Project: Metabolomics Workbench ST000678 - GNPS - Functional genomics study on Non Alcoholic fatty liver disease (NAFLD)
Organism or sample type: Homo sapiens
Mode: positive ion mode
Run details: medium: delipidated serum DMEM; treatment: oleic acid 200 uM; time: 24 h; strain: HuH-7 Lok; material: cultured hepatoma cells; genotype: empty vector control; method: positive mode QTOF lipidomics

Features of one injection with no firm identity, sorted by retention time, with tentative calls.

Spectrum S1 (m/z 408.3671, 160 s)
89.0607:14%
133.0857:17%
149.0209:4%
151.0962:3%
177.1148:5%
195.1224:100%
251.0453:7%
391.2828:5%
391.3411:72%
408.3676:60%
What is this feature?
[M+NH4]+ of C22H46O5; a weak lead is 2-[2-[2-(2-tetradecoxyethoxy)ethoxy]ethoxy]ethanol, CCCCCCCCCCCCCCOCCOCCOCCOCCO or something close to it. Class: Organooxygen compounds. (p = 0.51).
Ranked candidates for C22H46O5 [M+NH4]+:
  2-[2-[2-(2-tetradecoxyethoxy)ethoxy]ethoxy]ethanol, CCCCCCCCCCCCCCOCCOCCOCCOCCO (0.51)
  not listed (0.49)
Annotated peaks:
  m/z 195.1224 C8H19O5+
  m/z 391.3411 C22H47O5+
  m/z 408.3676 C22H50NO5+ precursor

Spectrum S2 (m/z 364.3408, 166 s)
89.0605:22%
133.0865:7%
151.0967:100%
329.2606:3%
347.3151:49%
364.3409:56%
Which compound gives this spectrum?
Likely 2-[2-(2-tetradecoxyethoxy)ethoxy]ethanol, CCCCCCCCCCCCCCOCCOCCOCCO or a close isomer (C20H42O4, [M+NH4]+). Class: Organooxygen compounds. (p = 0.72).
Ranked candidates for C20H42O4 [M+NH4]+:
  2-[2-(2-tetradecoxyethoxy)ethoxy]ethanol, CCCCCCCCCCCCCCOCCOCCOCCO (0.72)
  not listed (0.28)
Annotated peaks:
  m/z 151.0967 C6H15O4+
  m/z 347.3151 C20H43O4+
  m/z 364.3409 C20H46NO4+ precursor

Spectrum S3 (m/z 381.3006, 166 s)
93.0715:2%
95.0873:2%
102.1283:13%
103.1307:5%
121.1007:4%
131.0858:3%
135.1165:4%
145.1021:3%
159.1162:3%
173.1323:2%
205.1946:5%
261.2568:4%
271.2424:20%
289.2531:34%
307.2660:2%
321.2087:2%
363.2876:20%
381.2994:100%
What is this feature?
Likely formula C23H40O4 ([M+H]+, ion C23H41O4+). (p = 0.80).
Annotated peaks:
  m/z 121.1007 C9H13+
  m/z 131.0858 C10H11+
  m/z 135.1165 C10H15+
  m/z 159.1162 C12H15+
  m/z 173.1323 C13H17+
  m/z 205.1946 C15H25+
  m/z 261.2568 C19H33+
  m/z 271.2424 C20H31+
  m/z 289.2531 C20H33O+
  m/z 363.2876 C23H39O3+
  m/z 381.2994 C23H41O4+ precursor

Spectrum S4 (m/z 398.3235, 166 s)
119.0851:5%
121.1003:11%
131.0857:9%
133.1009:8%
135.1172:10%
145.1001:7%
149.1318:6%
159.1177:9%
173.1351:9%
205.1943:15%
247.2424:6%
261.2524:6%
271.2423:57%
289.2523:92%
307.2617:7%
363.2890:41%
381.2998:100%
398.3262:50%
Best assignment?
Likely formula C23H40O4 ([M+NH4]+, ion C23H44NO4+). Class: Glycerolipids. (p = 0.99).
Annotated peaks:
  m/z 119.0851 C9H11+
  m/z 121.1003 C9H13+
  m/z 131.0857 C10H11+
  m/z 133.1009 C10H13+
  m/z 135.1172 C10H15+
  m/z 145.1001 C11H13+
  m/z 149.1318 C11H17+
  m/z 159.1177 C12H15+
  m/z 205.1943 C15H25+
  m/z 247.2424 C18H31+
  m/z 271.2423 C20H31+
  m/z 289.2523 C20H33O+
  m/z 307.2617 C20H35O2+
  m/z 363.2890 C23H39O3+
  m/z 381.2998 C23H41O4+
  m/z 398.3262 C23H44NO4+ precursor

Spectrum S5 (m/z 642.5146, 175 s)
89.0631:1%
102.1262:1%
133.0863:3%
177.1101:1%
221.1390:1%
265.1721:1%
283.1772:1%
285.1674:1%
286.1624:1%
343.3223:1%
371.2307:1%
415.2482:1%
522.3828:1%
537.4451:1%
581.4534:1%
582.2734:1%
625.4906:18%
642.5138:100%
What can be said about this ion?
Tentative composition C33H72NO10+. The call may need more than this one scan. (p = 0.62).
Ranked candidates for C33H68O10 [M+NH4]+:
  CCCCCCCCCCCCCCCOCCOCCOCCOCCOCCOCCOCCOCCOCCO (0.25)
  not listed (0.75)
Annotated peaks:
  m/z 133.0863 C6H13O3+
  m/z 221.1390 C10H21O5+
  m/z 285.1674 C15H25O5+
  m/z 286.1624 C14H24NO5+
  m/z 625.4906 C33H69O10+
  m/z 642.5138 C33H72NO10+ precursor

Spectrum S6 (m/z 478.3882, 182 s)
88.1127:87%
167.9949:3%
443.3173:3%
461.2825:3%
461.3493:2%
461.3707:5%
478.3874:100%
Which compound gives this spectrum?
The ion is C29H52NO4+. A better scan would help confirm this. (p = 0.95).
Annotated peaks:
  m/z 88.1127 C5H14N+
  m/z 478.3874 C29H52NO4+ precursor

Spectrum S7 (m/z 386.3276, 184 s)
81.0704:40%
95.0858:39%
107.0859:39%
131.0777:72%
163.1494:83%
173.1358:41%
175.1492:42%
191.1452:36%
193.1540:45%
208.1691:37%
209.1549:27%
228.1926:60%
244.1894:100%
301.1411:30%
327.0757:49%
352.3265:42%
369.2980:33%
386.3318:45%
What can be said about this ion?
Tentative composition C22H44NO4+. A better scan would help confirm this.

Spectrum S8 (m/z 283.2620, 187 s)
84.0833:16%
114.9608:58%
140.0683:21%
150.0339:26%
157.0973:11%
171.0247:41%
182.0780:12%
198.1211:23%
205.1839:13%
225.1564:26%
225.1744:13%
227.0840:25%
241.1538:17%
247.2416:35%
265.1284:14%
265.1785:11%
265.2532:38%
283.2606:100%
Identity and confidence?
Tentative composition C18H35O2+.

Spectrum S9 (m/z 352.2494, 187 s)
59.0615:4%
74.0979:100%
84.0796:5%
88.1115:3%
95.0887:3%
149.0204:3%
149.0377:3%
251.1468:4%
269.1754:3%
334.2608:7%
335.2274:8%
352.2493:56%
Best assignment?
Tentative composition C20H34NO4+. A better scan would help confirm this.

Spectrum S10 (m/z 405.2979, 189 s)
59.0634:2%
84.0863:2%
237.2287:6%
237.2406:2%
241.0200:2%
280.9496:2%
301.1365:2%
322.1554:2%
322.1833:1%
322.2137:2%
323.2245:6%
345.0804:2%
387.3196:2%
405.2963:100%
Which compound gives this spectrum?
The ion is C23H42NaO4+. This ion alone may not settle the call.

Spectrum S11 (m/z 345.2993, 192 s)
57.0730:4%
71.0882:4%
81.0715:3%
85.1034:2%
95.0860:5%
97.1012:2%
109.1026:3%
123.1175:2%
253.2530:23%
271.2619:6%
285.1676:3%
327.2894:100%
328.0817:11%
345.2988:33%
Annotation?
A weak lead: MG 17:0, C20H40O4, [M+H]+. (p = 0.62).
Annotated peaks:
  m/z 95.0860 C7H11+
  m/z 253.2530 C17H33O+
  m/z 271.2619 C17H35O2+
  m/z 327.2894 C20H39O3+
  m/z 345.2988 C20H41O4+ precursor

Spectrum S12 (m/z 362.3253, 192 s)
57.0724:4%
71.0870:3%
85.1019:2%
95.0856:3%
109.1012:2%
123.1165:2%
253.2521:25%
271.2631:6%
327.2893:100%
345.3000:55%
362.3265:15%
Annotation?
Probably MG 17:0, C20H40O4, as [M+NH4]+. (p = 0.83).
Annotated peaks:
  m/z 253.2521 C17H33O+
  m/z 271.2631 C17H35O2+
  m/z 327.2893 C20H39O3+
  m/z 345.3000 C20H41O4+
  m/z 362.3265 C20H44NO4+ precursor

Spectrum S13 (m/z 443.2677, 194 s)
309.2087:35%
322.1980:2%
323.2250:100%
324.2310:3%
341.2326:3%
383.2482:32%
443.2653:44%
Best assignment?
Mass differences fit C2H4O2 to 383.2482. Ranked ion formulas (unconfirmed): C20H45O6P2+ (score 0.14, explains 97%). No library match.

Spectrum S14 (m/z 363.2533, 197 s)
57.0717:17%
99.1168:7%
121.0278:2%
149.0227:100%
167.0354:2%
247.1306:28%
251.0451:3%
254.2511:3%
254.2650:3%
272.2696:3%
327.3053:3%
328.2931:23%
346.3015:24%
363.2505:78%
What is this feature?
Likely formula C22H34O4 ([M+H]+, ion C22H35O4+). Class: Benzene and substituted derivatives. (p = 0.85).
Ranked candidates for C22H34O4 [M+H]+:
  Diheptyl phthalate, CCCCCCCOC(=O)c1ccccc1C(=O)OCCCCCCC (0.23)
  Diisoheptyl phthalate, CC(C)CCCCOC(=O)c1ccccc1C(=O)OCCCCC(C)C (0.13)
  2-O-(2-ethylhexyl) 1-O-hexyl benzene-1,2-dicarboxylate, CCCCCCOC(=O)c1ccccc1C(=O)OCC(CC)CCCC (0.04)
  bis(3-ethylpentyl) benzene-1,2-dicarboxylate, CCC(CC)CCOC(=O)c1ccccc1C(=O)OCCC(CC)CC (0.03)
  not listed (0.57)
Annotated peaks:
  m/z 99.1168 C7H15+
  m/z 149.0227 C8H5O3+
  m/z 363.2505 C22H35O4+ precursor

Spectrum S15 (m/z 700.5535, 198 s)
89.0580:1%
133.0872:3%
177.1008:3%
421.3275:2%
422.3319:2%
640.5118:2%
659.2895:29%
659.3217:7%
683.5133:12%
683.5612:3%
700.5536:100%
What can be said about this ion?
Tentative composition C36H78NO11+. A better scan would help confirm this.
